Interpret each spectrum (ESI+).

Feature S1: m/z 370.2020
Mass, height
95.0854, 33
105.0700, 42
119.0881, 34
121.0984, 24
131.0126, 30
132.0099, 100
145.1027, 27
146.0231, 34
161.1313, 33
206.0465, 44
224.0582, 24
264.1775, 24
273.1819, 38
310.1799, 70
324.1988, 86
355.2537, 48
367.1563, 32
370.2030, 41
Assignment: Tentative composition C19H32NO4S+. This scan alone may not settle the call. (p = 0.86). It comes off at 7.2 min.
Peak formulas, by exact mass: 95.0854: C7H11+; 105.0700: C8H9+; 119.0881: C6H15S+; 132.0099: C4H6NO2S+; 145.1027: C8H17S+; 161.1313: C12H17+; 206.0465: C7H12NO4S+; 264.1775: C16H26NS+; 273.1819: C18H25O2+ loss of CH7NO2S; 310.1799: C17H28NO2S+ loss of C2H4O2; 324.1988: C18H30NO2S+ loss of CH2O2; 370.2030: C19H32NO4S+ precursor

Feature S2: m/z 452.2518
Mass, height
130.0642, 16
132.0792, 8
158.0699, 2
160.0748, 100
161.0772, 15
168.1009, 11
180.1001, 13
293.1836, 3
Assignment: Tentative composition C26H34N3O4+. This scan alone may not settle the call. (p = 0.80). It comes off at 7.2 min.
Peak formulas, by exact mass: 130.0642: C9H8N+; 132.0792: C9H10N+; 160.0748: C10H10NO+; 168.1009: C9H14NO2+

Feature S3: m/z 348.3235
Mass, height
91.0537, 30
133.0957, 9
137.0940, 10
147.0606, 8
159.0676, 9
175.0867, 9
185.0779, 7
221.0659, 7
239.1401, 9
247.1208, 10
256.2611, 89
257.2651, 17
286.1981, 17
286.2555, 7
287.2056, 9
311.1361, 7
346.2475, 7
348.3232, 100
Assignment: Tentative composition C23H42NO+. The call may need more than this one scan. (p = 0.71). It comes off at 7.2 min.
Peak formulas, by exact mass: 91.0537: C7H7+; 137.0940: C9H13O+; 256.2611: C16H34NO+ loss of C7H8; 348.3232: C23H42NO+ precursor

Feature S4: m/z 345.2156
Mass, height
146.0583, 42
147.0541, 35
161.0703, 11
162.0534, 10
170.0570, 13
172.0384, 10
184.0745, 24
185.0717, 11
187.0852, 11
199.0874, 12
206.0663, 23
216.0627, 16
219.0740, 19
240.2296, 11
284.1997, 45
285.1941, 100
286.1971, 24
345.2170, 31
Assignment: Ion C20H29N2O3+, likely [M+H]+ of C20H28N2O3; structure open. (p = 0.83). It comes off at 7.3 min.
Peak formulas, by exact mass: 146.0583: C9H8NO+; 147.0541: C8H7N2O+; 161.0703: C9H9N2O+; 162.0534: C9H8NO2+; 172.0384: C10H6NO2+; 184.0745: C12H10NO+; 185.0717: C11H9N2O+; 187.0852: C11H11N2O+; 199.0874: C12H11N2O+; 216.0627: C12H10NO3+; 219.0740: C11H11N2O3+; 284.1997: C19H26NO+ loss of CH3NO2; 285.1941: C18H25N2O+ loss of C2H4O2; 345.2170: C20H29N2O3+ precursor

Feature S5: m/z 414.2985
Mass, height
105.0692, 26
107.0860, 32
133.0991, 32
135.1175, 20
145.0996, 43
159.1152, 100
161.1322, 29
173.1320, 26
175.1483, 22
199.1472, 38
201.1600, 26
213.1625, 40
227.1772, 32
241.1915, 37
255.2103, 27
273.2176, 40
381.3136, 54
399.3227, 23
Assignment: Tentative composition C26H40NO3+. May be an in-source fragment. (p = 0.55). It comes off at 7.3 min.
Peak formulas, by exact mass: 105.0692: C8H9+; 107.0860: C8H11+; 133.0991: C10H13+; 135.1175: C10H15+; 145.0996: C11H13+; 159.1152: C12H15+; 161.1322: C12H17+; 173.1320: C13H17+; 175.1483: C13H19+; 199.1472: C15H19+; 213.1625: C16H21+; 227.1772: C17H23+; 241.1915: C18H25+; 255.2103: C19H27+; 273.2176: C19H29O+

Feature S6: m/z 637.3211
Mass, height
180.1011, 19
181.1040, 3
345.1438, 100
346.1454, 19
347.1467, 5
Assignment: Tentative composition C34H45N4O8+. (p = 0.64). It comes off at 7.3 min.

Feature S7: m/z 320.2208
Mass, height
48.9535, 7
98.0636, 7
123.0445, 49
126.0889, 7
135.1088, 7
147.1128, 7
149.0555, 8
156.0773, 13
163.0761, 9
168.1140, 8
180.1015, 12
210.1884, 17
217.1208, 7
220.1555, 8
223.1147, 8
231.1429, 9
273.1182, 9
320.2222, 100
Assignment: Tentative composition C19H30NO3+. It comes off at 7.3 min.

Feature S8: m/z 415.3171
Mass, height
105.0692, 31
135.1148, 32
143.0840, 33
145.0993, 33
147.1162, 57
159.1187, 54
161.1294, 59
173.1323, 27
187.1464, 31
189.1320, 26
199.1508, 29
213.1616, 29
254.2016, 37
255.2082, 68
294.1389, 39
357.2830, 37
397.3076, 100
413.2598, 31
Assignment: [M+H-2H2O]+ of C27H46O5; a weak lead is trihydroxycholestanoic acid, CC(CCCC(C)C1CCC2C3C(O)CC4CC(O)CCC4(C)C3CC(O)C12C)C(=O)O or something close to it. Likely class: Steroids and steroid derivatives. (p = 0.69). It comes off at 7.4 min.
Peak formulas, by exact mass: 105.0692: C8H9+; 135.1148: C10H15+; 143.0840: C11H11+; 145.0993: C11H13+; 147.1162: C11H15+; 173.1323: C13H17+; 187.1464: C14H19+; 213.1616: C16H21+; 255.2082: C19H27+; 397.3076: C27H41O2+ loss of H2O

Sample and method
The study covers: Homo sapiens, Rattus norvegicus
Acquired on: maXis
Preparation in this study: Stool extracts, C18 reversed-phase UHPLC, Bruker maXis Impact QTOF, positive polarity LC-MS/MS.
Material: stool
Method: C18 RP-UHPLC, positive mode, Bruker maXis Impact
Project: Global Stool Dataset - C18-LC-MS/MS Positive polarity
Repository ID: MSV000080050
